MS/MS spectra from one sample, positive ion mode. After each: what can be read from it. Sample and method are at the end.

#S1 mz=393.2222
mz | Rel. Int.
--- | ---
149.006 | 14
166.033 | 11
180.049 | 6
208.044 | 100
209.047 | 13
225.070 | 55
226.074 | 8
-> Ranked ion formulas (unconfirmed): C21H33N2O3S+ (score 0.38, explains 59%). tR 410 s.

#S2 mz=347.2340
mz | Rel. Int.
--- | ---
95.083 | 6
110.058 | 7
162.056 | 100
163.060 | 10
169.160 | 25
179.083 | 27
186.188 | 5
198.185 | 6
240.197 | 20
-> Ion C20H31N2O3+, likely [M+H]+ of C20H30N2O3; structure open. (p = 0.72). tR 413 s.
Annotated peaks: 240.197 C14H26NO2+; 198.185 C12H24NO+; 179.083 C9H11N2O2+; 162.056 C9H8NO2+

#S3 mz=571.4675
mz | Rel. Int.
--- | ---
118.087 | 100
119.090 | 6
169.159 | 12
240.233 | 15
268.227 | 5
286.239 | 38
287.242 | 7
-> Low-mass fragments fit 169.159 C11H21O+, 118.087 C5H12NO2+. tR 418 s.

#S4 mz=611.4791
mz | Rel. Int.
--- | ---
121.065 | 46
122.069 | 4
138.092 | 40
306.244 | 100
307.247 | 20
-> Possibly a dimer of the ion at 306.244. Low-mass fragments fit 138.092 C8H12NO+, 121.065 C8H9O+. tR 421 s.

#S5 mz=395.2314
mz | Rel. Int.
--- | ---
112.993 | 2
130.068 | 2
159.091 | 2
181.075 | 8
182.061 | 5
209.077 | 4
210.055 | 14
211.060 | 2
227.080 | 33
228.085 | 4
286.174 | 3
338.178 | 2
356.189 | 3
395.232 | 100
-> Ion C22H32N2NaO3+, likely [M+Na]+ of C22H32N2O3; structure open. Likely class: Carboxylic acids and derivatives. (p = 0.89). tR 424 s.
Annotated peaks: 395.232 precursor; 227.080 C11H12N2NaO2+; 210.055 C13H8NO2+; 182.061 C12H8NO+; 181.075 C10H10N2Na+
Candidates for C22H32N2O3 [M+Na]+, with the chance of each: 10% Trp-C11:0, CCCCCCCCCCC(=O)NC(Cc1c[nH]c2ccccc12)C(=O)O (in silico); 90% not listed

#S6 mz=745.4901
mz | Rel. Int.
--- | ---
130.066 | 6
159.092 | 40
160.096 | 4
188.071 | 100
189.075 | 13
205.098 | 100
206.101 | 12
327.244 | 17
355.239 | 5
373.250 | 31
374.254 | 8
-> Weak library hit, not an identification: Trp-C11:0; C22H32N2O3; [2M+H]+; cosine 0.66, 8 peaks. Low-mass fragments fit 159.092 C10H11N2+. tR 425 s.

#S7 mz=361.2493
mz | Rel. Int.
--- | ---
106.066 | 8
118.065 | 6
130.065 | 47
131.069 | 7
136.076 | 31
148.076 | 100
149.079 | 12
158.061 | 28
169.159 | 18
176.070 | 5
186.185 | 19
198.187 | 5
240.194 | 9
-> Ion C21H33N2O3+, likely [M+H]+ of C21H32N2O3; structure open. (p = 0.71). tR 431 s.
Annotated peaks: 186.185 C11H24NO+; 176.070 C10H10NO2+; 169.159 C11H21O+; 158.061 C10H8NO+; 148.076 C9H10NO+; 136.076 C8H10NO+; 130.065 C9H8N+; 118.065 C8H8N+; 106.066 C7H8N+

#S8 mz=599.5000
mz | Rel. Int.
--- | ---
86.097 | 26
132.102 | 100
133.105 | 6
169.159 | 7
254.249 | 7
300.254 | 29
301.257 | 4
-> Ranked ion formulas (unconfirmed): C34H67N2O6+ (score 0.45, explains 81%). Low-mass fragments fit 169.159 C11H21O+, 132.102 C6H14NO2+, 86.097 C5H12N+. tR 433 s.

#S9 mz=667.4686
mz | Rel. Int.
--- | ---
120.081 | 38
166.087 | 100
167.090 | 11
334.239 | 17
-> Low-mass fragments fit 166.087 C9H12NO2+, 120.081 C8H10N+. tR 435 s.

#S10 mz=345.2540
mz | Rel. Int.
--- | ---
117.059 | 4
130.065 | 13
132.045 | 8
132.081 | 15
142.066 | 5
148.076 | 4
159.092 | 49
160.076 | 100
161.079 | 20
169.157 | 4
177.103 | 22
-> [M+H]+ of C21H32N2O2; a weak lead is N-[2-(5-hydroxy-1H-indol-3-yl)ethyl]undecanamide, CCCCCCCCCCC(=O)NCCc1c[nH]c2ccc(O)cc12 or something close to it. Likely class: Indoles and derivatives. (p = 0.52). tR 437 s.
Annotated peaks: 177.103 C10H13N2O+; 160.076 C10H10NO+; 159.092 C10H11N2+; 148.076 C9H10NO+; 142.066 C10H8N+; 132.081 C9H10N+; 132.045 C8H6NO+; 130.065 C9H8N+
Candidates for C21H32N2O2 [M+H]+, with the chance of each: 41% N-[2-(5-hydroxy-1H-indol-3-yl)ethyl]undecanamide, CCCCCCCCCCC(=O)NCCc1c[nH]c2ccc(O)cc12; 59% not listed

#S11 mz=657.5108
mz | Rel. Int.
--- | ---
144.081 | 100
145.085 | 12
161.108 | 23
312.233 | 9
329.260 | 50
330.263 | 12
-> Low-mass fragments fit 161.108 C10H13N2+, 144.081 C10H10N+. tR 459 s.

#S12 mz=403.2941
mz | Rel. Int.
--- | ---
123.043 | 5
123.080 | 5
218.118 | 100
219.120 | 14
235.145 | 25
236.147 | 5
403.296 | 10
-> Best ion formula, uncertain: C22H40N2NaO3+. Another ion of the same compound would help confirm this. (p = 0.57). tR 464 s.
Annotated peaks: 403.296 precursor; 235.145 C13H19N2O2+; 218.118 C13H16NO2+

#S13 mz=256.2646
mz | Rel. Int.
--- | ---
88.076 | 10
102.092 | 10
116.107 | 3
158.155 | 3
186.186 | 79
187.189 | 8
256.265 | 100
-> Ion C16H34NO+, likely [M+H]+ of C16H33NO; structure open. Likely class: Fatty Acyls. (p = 1.00). tR 478 s.
Annotated peaks: 256.265 precursor; 186.186 C11H24NO+; 158.155 C9H20NO+; 116.107 C6H14NO+; 102.092 C5H12NO+; 88.076 C4H10NO+
Candidates for C16H33NO [M+H]+, with the chance of each: 12% amylamine-C11:0, CCCCCCCCCCC(=O)NCCCCC; 7% N-(3-methylbutyl)undecanamide, CCCCCCCCCCC(=O)NCCC(C)C; 81% not listed

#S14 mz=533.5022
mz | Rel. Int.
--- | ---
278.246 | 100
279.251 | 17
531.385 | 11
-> Best ion formula, uncertain: C32H66N2NaO2+. (p = 0.67). tR 479 s.
Annotated peaks: 278.246 C16H33NNaO+

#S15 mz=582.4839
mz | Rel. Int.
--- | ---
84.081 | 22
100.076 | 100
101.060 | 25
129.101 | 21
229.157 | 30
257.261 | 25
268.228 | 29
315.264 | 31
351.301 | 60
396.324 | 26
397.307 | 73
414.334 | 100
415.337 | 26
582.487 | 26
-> Low-mass fragments fit 101.060 C5H9O2+, 100.076 C5H10NO+, 84.081 C5H10N+. tR 482 s.

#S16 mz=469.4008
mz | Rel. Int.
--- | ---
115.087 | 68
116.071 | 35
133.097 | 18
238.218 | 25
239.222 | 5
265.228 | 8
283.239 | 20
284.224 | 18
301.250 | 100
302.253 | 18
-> Best ion formula, uncertain: C27H53N2O4+. Likely class: Carboxylic acids and derivatives. A better scan would help confirm this. (p = 0.65). tR 496 s.
Annotated peaks: 301.250 C16H33N2O3+; 283.239 C16H31N2O2+; 265.228 C16H29N2O+; 238.218 C15H28NO+; 133.097 C5H13N2O2+; 116.071 C5H10NO2+; 115.087 C5H11N2O+
Candidates for C27H52N2O4 [M+H]+, with the chance of each: 22% methyl (2S)-2,6-bis(decanoylamino)hexanoate, CCCCCCCCCC(=O)NCCCCC(NC(=O)CCCCCCCCC)C(=O)OC; 78% not listed

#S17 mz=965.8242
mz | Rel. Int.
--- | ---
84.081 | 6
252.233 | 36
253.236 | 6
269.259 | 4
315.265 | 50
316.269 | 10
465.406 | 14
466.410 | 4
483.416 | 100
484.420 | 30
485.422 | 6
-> Best ion formula, uncertain: C56H109N4O8+. Another ion of the same compound would help confirm this. (p = 0.55). tR 504 s.
Annotated peaks: 483.416 C28H55N2O4+; 465.406 C28H53N2O3+; 315.265 C17H35N2O3+; 269.259 C16H33N2O+; 252.233 C16H30NO+; 84.081 C5H10N+

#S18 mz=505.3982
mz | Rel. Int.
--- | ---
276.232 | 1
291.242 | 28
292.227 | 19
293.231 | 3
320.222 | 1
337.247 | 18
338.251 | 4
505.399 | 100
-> Ion C28H54N2NaO4+, likely [M+Na]+ of C28H54N2O4; structure open. Likely class: Carboxylic acids and derivatives. Another ion of the same compound would help confirm this. (p = 0.90). tR 505 s.
Annotated peaks: 505.399 precursor; 337.247 C17H34N2NaO3+; 292.227 C18H30NO2+; 291.242 C16H32N2NaO+; 276.232 C16H31NNaO+

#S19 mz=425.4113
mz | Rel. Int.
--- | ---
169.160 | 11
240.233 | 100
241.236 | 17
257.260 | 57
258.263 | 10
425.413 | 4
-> [M+H]+ of C26H52N2O2; a weak lead is N-[4-(undecanoylamino)butyl]undecanamide, CCCCCCCCCCC(=O)NCCCCNC(=O)CCCCCCCCCC or something close to it. Likely class: Fatty Acyls. (p = 0.65). tR 526 s.
Annotated peaks: 425.413 precursor; 257.260 C15H33N2O+; 240.233 C15H30NO+; 169.160 C11H21O+
Candidates for C26H52N2O2 [M+H]+, with the chance of each: 65% N-[4-(undecanoylamino)butyl]undecanamide, CCCCCCCCCCC(=O)NCCCCNC(=O)CCCCCCCCCC; 35% not listed

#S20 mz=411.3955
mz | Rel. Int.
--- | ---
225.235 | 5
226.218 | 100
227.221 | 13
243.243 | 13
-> Ion C25H51N2O2+, likely [M+H]+ of C25H50N2O2; structure open. (p = 0.76). tR 529 s.
Annotated peaks: 226.218 C14H28NO+

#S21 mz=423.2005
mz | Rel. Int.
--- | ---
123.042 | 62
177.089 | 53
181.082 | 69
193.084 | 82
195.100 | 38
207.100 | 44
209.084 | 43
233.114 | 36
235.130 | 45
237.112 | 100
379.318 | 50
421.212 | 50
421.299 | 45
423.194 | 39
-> Best ion formula, uncertain: C20H32NaO8+. (p = 0.56). tR 580 s.
Annotated peaks: 237.112 C13H17O4+; 207.100 C10H16NaO3+; 195.100 C9H16NaO3+; 193.084 C9H14NaO3+; 177.089 C9H14NaO2+

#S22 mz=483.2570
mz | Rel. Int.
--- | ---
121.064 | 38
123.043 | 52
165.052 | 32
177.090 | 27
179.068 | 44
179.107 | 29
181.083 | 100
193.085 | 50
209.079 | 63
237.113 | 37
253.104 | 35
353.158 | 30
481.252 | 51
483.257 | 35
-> Not annotated. tR 601 s.

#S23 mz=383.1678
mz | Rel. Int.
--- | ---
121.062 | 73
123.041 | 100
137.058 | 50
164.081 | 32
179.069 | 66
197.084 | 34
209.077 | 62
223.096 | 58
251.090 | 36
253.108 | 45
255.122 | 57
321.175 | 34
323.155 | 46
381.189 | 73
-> Best ion formula, uncertain: C17H28NaO8+. A better scan would help confirm this. tR 691 s.

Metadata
Instrument: maXis
Study design: Crude synthetic mixtures of N-acyl amides, made with fatty acids of different chain lengths and unsaturation, were analysed by LC-MS/MS. The spectra serve as reference standards for reverse metabolomics searches of public datasets. There is no biological comparison.
Run type: standard
Method: LC-MS/MS positive mode, maXis Q-ToF
Material: synthetic N-acyl amide mixture from C11:0 fatty acid
Project: Synthetic mixtures of acyl amides
Keywords: acyl amides, lipid
